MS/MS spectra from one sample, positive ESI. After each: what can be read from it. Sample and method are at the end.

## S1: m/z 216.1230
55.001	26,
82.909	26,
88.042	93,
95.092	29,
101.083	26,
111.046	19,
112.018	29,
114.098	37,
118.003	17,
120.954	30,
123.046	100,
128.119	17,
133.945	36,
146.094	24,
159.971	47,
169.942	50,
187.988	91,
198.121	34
Tentative composition C10H18NO4+. Some main peaks are unassigned, so the spectrum may be mixed. Observed at 3536 s.

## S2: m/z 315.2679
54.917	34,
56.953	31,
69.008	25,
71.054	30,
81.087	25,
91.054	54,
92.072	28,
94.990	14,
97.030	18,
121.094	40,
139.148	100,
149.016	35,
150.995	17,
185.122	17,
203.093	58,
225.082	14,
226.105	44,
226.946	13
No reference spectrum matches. No confident formula. Observed at 3536 s.

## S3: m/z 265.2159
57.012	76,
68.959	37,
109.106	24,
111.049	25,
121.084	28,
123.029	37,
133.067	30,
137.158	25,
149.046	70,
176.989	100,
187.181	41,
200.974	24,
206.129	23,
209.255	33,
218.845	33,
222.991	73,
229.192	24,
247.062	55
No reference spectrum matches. No confident formula. Observed at 3536 s.

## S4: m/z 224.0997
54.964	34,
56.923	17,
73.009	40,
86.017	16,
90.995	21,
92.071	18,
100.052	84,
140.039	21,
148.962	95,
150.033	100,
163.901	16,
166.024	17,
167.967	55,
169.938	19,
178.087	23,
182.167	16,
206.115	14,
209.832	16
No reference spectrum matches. No confident formula. Observed at 3535 s.

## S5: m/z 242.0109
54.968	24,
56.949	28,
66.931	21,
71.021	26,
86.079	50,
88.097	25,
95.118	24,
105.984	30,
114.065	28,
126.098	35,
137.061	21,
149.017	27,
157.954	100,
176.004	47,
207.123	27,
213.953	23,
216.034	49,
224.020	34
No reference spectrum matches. No confident formula. Observed at 3538 s.

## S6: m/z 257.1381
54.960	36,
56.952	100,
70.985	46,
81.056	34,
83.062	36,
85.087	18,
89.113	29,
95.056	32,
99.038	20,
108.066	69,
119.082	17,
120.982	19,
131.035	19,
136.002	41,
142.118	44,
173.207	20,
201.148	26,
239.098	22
Tentative composition C13H21O5+. Another ion of the same compound would help confirm this. Some main peaks are unassigned, so the spectrum may be mixed. Observed at 3535 s.

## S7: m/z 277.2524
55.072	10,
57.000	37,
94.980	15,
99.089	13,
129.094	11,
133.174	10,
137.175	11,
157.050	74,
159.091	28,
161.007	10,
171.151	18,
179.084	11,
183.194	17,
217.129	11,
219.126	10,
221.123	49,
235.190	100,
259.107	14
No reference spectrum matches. No confident formula. Observed at 3536 s.

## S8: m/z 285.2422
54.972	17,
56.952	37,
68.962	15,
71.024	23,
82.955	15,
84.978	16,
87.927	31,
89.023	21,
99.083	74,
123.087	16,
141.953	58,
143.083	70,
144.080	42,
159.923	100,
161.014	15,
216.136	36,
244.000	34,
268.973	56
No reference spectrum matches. No confident formula. Observed at 3536 s.

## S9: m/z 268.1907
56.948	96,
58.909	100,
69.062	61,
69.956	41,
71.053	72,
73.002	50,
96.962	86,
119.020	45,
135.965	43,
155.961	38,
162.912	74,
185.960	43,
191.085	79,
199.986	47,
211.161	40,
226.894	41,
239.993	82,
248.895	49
Tentative composition C15H26NO3+. Some main peaks are unassigned, so the spectrum may be mixed. Observed at 3538 s.

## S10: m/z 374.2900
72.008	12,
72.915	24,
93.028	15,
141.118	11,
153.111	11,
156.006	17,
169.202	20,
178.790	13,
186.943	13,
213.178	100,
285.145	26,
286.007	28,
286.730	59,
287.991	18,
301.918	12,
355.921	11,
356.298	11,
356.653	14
Tentative composition C20H40NO5+. Some main peaks are unassigned, so the spectrum may be mixed. Observed at 3535 s.

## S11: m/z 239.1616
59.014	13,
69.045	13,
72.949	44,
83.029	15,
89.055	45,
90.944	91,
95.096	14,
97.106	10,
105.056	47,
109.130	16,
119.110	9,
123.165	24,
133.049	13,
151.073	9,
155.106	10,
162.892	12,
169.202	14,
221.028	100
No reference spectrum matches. No confident formula. Observed at 3532 s.

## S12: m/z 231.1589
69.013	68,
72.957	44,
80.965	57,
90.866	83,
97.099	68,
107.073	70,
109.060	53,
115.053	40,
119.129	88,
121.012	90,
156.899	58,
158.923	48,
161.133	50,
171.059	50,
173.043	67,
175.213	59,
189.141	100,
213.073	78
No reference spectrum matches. No confident formula. Observed at 3535 s.

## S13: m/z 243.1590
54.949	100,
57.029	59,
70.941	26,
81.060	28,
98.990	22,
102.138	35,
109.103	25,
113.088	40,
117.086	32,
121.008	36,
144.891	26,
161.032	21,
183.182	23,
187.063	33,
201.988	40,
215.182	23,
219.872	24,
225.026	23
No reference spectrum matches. No confident formula. Observed at 3534 s.

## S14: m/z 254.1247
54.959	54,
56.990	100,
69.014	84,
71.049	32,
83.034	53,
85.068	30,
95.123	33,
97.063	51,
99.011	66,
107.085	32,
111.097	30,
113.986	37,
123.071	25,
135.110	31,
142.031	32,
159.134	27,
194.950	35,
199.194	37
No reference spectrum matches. No confident formula. Observed at 3534 s.

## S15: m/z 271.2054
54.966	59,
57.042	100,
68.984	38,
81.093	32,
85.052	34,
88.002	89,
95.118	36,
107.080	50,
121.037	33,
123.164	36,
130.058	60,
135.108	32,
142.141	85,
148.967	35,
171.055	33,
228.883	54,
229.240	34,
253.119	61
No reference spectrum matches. No confident formula. Observed at 3532 s.

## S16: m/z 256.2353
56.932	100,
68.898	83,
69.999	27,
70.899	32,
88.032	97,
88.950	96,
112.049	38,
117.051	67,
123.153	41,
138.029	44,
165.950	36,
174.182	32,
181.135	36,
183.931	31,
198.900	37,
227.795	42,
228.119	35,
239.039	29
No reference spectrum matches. No confident formula. Observed at 3534 s.

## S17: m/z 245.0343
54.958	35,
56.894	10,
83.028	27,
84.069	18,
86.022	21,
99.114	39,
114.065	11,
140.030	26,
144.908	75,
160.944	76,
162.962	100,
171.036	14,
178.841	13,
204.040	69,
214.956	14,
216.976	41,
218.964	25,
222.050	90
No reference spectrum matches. No confident formula. Observed at 3536 s.

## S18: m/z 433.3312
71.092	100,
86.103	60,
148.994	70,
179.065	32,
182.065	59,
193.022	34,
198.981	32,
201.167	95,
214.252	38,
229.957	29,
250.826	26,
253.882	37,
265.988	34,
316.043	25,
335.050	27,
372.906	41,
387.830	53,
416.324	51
Tentative composition C27H45O4+. Some main peaks are unassigned, so the spectrum may be mixed. Observed at 3533 s.

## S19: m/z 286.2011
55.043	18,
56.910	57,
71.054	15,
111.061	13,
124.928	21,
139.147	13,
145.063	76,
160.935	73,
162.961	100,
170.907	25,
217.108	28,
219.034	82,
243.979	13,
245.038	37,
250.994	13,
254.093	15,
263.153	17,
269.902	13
Tentative composition C15H28NO4+. Another ion of the same compound would help confirm this. Some main peaks are unassigned, so the spectrum may be mixed. Observed at 3536 s.

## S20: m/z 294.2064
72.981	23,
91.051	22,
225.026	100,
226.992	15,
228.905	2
Tentative composition C17H28NO3+. This scan alone may not settle the call. Some main peaks are unassigned, so the spectrum may be mixed. Observed at 3534 s.

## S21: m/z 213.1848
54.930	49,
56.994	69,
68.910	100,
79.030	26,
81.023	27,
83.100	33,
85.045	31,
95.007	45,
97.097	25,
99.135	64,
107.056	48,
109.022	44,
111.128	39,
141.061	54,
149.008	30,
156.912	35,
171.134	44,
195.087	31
Tentative composition C13H25O2+. Some main peaks are unassigned, so the spectrum may be mixed. Observed at 3538 s.

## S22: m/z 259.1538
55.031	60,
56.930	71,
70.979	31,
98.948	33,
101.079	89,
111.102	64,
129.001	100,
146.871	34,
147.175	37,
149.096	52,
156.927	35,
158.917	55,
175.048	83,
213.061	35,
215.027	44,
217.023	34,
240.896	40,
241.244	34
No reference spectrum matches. No confident formula. Observed at 3533 s.

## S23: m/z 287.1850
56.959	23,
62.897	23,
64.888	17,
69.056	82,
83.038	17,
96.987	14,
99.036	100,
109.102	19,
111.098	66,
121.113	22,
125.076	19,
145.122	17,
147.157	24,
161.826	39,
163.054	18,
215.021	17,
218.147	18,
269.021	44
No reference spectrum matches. No confident formula. Observed at 3535 s.

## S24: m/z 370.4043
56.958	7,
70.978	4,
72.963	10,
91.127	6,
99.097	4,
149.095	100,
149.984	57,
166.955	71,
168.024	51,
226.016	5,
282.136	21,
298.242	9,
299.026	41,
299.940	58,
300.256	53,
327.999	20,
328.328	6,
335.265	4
Tentative composition C24H52NO+. Some main peaks are unassigned, so the spectrum may be mixed. Observed at 3535 s.

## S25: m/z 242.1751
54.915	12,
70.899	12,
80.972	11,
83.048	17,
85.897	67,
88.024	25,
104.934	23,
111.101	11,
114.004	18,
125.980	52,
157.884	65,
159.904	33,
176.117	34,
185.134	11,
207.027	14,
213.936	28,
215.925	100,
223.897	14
Tentative composition C13H24NO3+. Some main peaks are unassigned, so the spectrum may be mixed. Observed at 3538 s.

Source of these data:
Organism or sample type: Homo sapiens
Acquired on: Orbitrap Eclipse
Run details: method: MS/MS in quadrupole linear ion trap; material: plasma (NIST SRM 1950 reference material)
Data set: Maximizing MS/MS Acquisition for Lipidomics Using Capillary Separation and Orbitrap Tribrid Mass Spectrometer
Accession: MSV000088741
